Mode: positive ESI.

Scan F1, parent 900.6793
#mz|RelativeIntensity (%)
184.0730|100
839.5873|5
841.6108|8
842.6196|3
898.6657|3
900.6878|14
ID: Tentatively the lipid PC O-46:8 (C54H94NO7P, [M+H]+). A better scan would help confirm this. RT 9.5 min.
Peaks:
- 841.6108 C51H86O7P+
- 900.6878 C54H95NO7P+ (precursor)

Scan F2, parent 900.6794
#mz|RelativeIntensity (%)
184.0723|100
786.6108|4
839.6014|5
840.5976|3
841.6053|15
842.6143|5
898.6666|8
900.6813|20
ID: Tentative composition C54H95NO7P+. A better scan would help confirm this. RT 10.0 min.

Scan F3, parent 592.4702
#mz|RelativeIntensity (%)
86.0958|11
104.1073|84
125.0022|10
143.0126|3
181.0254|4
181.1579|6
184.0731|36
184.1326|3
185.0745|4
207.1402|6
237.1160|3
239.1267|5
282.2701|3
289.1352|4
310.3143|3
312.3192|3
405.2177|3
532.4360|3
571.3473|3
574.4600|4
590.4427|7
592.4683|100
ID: Tentatively the lipid LPC O-24:1 (C32H66NO6P, [M+H]+). RT 10.0 min.
Peaks:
- 86.0958 C5H12N+
- 104.1073 C5H14NO+
- 181.0254 C5H10O5P+
- 181.1579 C12H21O+
- 184.1326 C10H18NO2+
- 574.4600 C32H65NO5P+
- 592.4683 C32H67NO6P+ (precursor)

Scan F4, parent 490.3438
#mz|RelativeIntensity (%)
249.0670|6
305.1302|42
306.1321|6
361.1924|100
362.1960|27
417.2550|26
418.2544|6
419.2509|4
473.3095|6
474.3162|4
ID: Tentative composition C29H49NO3P+. Class: Benzene and substituted derivatives. A better scan would help confirm this. RT 9.8 min.
Structure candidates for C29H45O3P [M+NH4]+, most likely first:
- bis(2,4-ditert-butylphenyl) methyl phosphite, COP(Oc1ccc(C(C)(C)C)cc1C(C)(C)C)Oc1ccc(C(C)(C)C)cc1C(C)(C)C, p=29%
- CC(C)(C)c1ccc(OP(C)(=O)Oc2ccc(C(C)(C)C)cc2C(C)(C)C)c(C(C)(C)C)c1, p=8%
- something else, p=63%
Peaks:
- 249.0670 C13H14O3P+
- 305.1302 C17H22O3P+
- 361.1924 C21H30O3P+
- 417.2550 C25H38O3P+

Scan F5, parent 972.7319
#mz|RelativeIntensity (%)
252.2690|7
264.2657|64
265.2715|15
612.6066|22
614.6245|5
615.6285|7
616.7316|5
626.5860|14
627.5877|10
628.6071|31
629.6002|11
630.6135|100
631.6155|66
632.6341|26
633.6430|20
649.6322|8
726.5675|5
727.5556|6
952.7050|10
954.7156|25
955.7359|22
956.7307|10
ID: Composition C54H102NO13+; not identified further. A better scan would help confirm this. RT 9.7 min.

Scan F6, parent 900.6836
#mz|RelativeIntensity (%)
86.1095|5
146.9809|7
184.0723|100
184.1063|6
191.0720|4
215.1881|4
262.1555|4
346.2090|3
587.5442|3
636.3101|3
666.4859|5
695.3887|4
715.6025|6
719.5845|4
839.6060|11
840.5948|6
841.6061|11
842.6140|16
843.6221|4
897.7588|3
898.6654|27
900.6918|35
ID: Tentative composition C54H95NO7P+. A better scan would help confirm this. RT 10.5 min.
Peaks:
- 262.1555 C12H25NO3P+
- 666.4859 C38H69NO6P+
- 715.6025 C49H79O3+
- 900.6918 C54H95NO7P+ (precursor)

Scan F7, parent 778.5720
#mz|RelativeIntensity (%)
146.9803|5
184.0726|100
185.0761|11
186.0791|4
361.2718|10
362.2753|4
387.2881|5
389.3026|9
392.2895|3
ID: C45H81NO7P+; most likely C45H80NO7P as [M+H]+. No structure assigned. RT 10.4 min.
Peaks:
- 387.2881 C25H39O3+

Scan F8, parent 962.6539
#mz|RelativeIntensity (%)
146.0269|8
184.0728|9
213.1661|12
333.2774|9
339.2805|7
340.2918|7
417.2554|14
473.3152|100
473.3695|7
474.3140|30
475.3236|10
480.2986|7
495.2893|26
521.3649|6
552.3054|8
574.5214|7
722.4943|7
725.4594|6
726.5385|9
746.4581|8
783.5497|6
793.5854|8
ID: Tentative composition C58H94NO6P2+. This ion alone may not settle the call. RT 9.8 min.
Peaks:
- 333.2774 C22H37O2+
- 417.2554 C25H38O3P+
- 473.3152 C22H51O6P2+
- 480.2986 C23H48NO5P2+
- 495.2893 C34H39O3+

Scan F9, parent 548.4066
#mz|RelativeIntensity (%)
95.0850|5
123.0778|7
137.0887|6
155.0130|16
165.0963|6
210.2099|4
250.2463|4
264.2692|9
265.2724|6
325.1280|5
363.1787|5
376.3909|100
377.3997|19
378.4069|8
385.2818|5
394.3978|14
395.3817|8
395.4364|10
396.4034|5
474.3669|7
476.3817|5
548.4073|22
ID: Tentative composition C29H59NO6P+. A better scan would help confirm this. RT 9.7 min.

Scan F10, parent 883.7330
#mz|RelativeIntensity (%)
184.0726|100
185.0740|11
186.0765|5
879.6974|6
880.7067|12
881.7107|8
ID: Tentatively the lipid PC O-44:3 (C52H100NO7P, [M+H]+). The selected precursor is its M+1 isotope peak. RT 9.6 min.

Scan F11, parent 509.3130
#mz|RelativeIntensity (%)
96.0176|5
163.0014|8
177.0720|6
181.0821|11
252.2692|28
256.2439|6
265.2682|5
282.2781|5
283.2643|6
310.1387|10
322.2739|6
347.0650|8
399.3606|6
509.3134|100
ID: Tentative composition C30H47NaO3P+. This ion alone may not settle the call. RT 10.1 min.

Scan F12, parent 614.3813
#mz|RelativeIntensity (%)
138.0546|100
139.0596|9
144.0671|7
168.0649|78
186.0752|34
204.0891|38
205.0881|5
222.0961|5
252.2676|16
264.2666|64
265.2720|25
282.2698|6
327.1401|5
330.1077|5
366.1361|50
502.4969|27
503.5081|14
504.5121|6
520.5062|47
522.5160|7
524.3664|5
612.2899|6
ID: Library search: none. No formula scored well. Low-mass fragments fit 168.0649 C8H10NO3+, 138.0546 C7H8NO2+. RT 9.4 min.

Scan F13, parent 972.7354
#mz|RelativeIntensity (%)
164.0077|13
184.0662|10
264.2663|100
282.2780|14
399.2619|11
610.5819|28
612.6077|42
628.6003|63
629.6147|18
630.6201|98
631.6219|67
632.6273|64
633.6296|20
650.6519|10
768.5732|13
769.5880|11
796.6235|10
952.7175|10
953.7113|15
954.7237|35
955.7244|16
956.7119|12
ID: Composition C54H102NO13+; not identified further. A better scan would help confirm this. RT 9.2 min.

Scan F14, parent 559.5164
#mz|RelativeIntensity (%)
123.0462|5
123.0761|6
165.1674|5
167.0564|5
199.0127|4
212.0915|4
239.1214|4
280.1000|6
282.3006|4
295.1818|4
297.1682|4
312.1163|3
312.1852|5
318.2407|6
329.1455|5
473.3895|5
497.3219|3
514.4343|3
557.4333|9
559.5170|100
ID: Tentative composition C34H68N2NaO2+. This ion alone may not settle the call. RT 10.5 min.

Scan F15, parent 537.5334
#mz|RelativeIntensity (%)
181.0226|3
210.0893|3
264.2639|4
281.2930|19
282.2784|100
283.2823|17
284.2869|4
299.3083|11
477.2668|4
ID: Tentatively N-[2-(hexadecanoylamino)ethyl]hexadecanamide, CCCCCCCCCCCCCCCC(=O)NCCNC(=O)CCCCCCCCCCCCCCC or a related isomer (C34H68N2O2, [M+H]+). RT 10.5 min.
Structure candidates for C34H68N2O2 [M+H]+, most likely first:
- N-[2-(hexadecanoylamino)ethyl]hexadecanamide, CCCCCCCCCCCCCCCC(=O)NCCNC(=O)CCCCCCCCCCCCCCC, p=68%
- something else, p=32%
Peaks:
- 282.2784 C18H36NO+

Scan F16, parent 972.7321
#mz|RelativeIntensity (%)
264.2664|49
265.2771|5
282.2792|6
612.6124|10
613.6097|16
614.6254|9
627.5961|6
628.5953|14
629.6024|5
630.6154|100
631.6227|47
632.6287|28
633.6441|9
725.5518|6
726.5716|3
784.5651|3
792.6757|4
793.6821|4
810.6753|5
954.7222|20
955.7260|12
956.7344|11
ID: C54H102NO13+; most likely C54H101NO13 as [M+H]+. No structure assigned. RT 10.2 min.

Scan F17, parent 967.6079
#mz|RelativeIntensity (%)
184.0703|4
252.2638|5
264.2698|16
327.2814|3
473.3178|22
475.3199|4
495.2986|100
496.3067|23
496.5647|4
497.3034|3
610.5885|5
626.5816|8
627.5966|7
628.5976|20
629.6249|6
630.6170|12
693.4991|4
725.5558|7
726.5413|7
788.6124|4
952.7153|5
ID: C58H90NaO6P2+; most likely C29H45O3P as [2M+Na]+. No structure assigned. This ion alone may not settle the call. RT 9.8 min.

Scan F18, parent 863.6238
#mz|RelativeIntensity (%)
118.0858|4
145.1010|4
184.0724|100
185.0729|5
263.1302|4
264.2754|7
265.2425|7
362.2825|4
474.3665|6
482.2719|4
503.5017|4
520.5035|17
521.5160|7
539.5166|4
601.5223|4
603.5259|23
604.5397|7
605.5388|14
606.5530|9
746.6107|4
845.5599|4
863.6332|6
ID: Tentative composition C49H88N2O8P+. RT 9.2 min.
Peaks:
- 145.1010 C11H13+
- 863.6332 C49H88N2O8P+ (precursor)

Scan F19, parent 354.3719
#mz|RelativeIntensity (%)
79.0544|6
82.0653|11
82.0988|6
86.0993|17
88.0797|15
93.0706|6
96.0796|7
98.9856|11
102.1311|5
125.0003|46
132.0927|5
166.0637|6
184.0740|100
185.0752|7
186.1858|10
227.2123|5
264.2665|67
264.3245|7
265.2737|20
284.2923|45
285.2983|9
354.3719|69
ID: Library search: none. No formula scored well. Low-mass fragments fit 82.0653 C5H8N+, 79.0544 C6H7+. RT 10.2 min.

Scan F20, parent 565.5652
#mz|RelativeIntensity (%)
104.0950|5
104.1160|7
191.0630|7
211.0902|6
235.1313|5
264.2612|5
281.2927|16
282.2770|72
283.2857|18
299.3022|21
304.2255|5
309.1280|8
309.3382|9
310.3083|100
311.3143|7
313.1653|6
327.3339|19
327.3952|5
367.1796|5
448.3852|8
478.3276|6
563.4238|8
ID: Composition C36H73N2O2+; not identified further. A better scan would help confirm this. RT 10.4 min.

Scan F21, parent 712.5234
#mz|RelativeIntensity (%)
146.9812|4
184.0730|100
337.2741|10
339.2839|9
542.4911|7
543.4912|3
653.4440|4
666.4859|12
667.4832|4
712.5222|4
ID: Tentative composition C38H76NNaO7P+. A better scan would help confirm this. RT 10.1 min.
Peaks:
- 146.9812 C2H5NaO4P+
- 337.2741 C21H37O3+
- 712.5222 C38H76NNaO7P+ (precursor)

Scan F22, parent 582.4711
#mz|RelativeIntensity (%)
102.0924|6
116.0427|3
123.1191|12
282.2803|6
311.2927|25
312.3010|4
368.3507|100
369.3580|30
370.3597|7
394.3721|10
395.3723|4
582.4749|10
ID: Composition C34H64NO6+; not identified further. A better scan would help confirm this. RT 9.7 min.
Peaks:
- 368.3507 C23H46NO2+
- 582.4749 C34H64NO6+ (precursor)

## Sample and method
Organism or sample type: Homo sapiens
Instrument: maXis
Preparation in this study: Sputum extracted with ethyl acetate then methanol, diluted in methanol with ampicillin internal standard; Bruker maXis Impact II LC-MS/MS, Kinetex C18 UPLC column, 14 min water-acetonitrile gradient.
Extract: ethyl acetate and methanol
Method: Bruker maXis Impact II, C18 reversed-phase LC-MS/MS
Material: sputum
Clinical group: cystic fibrosis
Study: Longitudinal CF Sputum Samples
Tags: Cystic Fibrosis
MassIVE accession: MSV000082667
